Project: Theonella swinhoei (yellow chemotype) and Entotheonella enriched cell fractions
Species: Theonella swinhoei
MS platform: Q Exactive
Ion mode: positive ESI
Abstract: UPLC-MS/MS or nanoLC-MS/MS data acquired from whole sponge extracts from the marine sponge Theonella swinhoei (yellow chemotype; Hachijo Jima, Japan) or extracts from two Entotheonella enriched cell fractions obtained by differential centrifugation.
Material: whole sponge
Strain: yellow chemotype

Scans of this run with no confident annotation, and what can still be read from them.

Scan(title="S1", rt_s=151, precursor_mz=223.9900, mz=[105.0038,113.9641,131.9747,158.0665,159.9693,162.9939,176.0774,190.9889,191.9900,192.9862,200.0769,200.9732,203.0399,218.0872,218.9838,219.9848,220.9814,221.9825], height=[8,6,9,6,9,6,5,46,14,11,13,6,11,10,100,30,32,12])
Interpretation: Likely inorganic or metal-containing ion. A better scan would help confirm this. (p = 0.74)

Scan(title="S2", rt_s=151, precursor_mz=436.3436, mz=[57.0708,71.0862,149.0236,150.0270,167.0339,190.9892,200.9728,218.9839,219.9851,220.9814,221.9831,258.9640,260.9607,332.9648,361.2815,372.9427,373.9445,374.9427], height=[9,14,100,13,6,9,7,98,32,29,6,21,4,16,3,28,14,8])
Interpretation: [M+NH4]+ of C26H42O4; a weak lead is Diisononyl phthalate, CC(C)CCCCCCOC(=O)c1ccccc1C(=O)OCCCCCCC(C)C or something close to it. Some main peaks are unassigned, so the spectrum may be mixed.

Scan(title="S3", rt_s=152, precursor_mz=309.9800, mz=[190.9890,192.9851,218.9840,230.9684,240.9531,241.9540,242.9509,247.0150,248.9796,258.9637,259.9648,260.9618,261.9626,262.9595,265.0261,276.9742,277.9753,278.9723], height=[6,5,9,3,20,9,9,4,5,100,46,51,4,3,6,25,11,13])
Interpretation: Likely inorganic or metal-containing ion. (p = 0.65)

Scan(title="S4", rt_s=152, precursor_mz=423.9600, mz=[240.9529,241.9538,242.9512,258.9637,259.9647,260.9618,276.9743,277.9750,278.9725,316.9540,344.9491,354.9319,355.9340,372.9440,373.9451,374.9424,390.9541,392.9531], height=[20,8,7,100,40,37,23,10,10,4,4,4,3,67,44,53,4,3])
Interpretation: Likely inorganic or metal-containing ion. (p = 0.65)

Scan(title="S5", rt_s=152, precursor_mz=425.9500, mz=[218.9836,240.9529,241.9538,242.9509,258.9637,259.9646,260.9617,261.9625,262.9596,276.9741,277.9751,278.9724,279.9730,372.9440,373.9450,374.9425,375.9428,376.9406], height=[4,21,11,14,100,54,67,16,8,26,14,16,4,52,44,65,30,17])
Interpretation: Likely inorganic or metal-containing ion. (p = 0.65)

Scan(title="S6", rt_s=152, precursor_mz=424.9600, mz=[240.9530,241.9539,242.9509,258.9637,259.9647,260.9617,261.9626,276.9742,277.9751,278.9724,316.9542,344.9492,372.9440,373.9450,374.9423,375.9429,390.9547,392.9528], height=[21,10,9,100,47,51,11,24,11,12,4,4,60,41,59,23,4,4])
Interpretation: Likely inorganic or metal-containing ion. (p = 0.80)

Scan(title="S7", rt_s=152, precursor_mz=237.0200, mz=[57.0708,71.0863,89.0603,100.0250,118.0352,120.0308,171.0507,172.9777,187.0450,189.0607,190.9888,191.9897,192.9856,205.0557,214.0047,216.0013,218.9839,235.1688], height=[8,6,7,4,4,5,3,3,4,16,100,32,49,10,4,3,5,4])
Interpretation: Low-mass fragments fit 89.0603 C4H9O2+, 57.0708 C4H9+.

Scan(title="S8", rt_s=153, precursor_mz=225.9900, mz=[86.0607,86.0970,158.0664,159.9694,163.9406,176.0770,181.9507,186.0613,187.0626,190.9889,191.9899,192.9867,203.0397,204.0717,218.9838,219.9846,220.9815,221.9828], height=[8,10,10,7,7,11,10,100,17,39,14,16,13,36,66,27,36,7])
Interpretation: No annotation.

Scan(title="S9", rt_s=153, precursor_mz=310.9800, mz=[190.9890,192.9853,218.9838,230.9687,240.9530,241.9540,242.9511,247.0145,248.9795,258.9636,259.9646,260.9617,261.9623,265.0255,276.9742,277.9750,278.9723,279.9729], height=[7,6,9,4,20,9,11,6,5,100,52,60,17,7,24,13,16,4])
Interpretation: Likely inorganic or metal-containing ion. (p = 0.65)

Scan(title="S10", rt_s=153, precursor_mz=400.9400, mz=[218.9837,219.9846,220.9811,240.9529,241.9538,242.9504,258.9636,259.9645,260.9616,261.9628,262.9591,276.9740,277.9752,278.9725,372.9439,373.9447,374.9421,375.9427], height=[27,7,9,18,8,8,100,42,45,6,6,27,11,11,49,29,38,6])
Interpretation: Likely inorganic or metal-containing ion. (p = 0.65)

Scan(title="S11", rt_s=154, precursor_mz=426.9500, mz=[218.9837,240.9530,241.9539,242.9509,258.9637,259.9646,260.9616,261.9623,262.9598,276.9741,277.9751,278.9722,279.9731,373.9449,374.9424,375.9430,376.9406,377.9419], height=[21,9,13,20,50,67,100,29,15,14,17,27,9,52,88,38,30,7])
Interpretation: Likely inorganic or metal-containing ion. (p = 0.65)

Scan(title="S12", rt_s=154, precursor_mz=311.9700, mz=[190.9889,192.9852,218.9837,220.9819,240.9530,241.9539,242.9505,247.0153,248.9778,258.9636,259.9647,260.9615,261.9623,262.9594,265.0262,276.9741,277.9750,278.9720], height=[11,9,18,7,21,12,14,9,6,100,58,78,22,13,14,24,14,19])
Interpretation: Likely inorganic or metal-containing ion. (p = 0.65)

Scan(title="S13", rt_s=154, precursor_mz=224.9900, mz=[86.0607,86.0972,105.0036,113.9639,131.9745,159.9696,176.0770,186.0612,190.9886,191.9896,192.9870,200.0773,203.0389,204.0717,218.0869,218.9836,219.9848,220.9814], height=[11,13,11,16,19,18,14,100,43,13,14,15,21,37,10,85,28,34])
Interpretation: Not annotated.

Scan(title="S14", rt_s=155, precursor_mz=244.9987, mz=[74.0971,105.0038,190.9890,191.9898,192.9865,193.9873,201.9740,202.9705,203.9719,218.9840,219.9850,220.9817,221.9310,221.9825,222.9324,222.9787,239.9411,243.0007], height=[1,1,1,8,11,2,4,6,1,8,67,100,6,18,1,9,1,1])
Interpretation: Likely inorganic or metal-containing ion. (p = 0.80)

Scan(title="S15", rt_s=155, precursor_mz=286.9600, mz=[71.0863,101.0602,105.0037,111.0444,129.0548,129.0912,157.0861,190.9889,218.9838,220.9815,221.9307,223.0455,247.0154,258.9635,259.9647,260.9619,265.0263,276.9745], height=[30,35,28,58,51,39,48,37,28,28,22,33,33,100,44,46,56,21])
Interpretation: Low-mass fragments fit 71.0863 C5H11+.

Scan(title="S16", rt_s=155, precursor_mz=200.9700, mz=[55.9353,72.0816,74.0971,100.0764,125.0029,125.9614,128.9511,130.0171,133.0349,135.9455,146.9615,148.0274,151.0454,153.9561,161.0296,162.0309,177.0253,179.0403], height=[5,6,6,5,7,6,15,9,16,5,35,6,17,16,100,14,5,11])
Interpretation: Not annotated.

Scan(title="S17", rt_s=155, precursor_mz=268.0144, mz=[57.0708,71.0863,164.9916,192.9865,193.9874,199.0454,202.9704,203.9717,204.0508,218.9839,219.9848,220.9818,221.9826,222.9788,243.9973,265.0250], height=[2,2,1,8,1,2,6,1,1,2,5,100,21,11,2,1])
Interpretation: Likely inorganic or metal-containing ion. (p = 0.80)

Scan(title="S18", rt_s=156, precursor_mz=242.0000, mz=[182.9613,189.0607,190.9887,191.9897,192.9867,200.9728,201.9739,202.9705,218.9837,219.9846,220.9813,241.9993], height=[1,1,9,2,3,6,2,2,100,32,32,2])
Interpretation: Likely inorganic or metal-containing ion. (p = 0.80)

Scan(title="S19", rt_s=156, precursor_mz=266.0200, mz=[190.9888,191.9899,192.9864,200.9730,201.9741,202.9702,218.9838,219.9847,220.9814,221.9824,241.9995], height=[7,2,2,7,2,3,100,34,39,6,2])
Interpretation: Likely inorganic or metal-containing ion. (p = 0.80)

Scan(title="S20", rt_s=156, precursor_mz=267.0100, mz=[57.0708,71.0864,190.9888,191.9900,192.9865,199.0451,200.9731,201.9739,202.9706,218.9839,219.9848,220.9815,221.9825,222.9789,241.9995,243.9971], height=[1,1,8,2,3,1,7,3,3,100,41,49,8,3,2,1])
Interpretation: Likely inorganic or metal-containing ion. (p = 0.80)

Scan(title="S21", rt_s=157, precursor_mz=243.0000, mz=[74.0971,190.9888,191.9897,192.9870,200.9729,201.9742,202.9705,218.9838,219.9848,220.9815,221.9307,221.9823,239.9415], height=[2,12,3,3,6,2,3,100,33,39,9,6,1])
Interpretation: Likely inorganic or metal-containing ion. (p = 0.80)

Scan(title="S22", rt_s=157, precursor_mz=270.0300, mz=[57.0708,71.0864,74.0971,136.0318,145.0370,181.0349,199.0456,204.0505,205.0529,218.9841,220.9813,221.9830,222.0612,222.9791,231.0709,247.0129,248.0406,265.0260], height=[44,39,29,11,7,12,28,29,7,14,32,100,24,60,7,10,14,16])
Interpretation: Low-mass fragments fit 57.0708 C4H9+.

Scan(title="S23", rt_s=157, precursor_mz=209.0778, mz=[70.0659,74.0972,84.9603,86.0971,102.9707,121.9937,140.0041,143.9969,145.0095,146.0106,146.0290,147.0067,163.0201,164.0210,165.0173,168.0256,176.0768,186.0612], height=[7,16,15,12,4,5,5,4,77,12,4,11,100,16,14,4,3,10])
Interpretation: Unassigned.

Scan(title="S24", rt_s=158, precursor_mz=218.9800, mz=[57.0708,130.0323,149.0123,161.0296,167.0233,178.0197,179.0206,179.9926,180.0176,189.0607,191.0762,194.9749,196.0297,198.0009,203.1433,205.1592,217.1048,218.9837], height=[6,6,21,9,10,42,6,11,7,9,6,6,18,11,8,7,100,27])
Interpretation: No confident match or formula.

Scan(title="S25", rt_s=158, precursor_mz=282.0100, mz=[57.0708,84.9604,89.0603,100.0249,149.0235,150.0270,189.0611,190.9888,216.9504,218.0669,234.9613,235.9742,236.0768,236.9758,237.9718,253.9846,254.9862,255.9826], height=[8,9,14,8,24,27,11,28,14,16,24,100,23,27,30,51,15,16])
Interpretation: No confident match or formula.
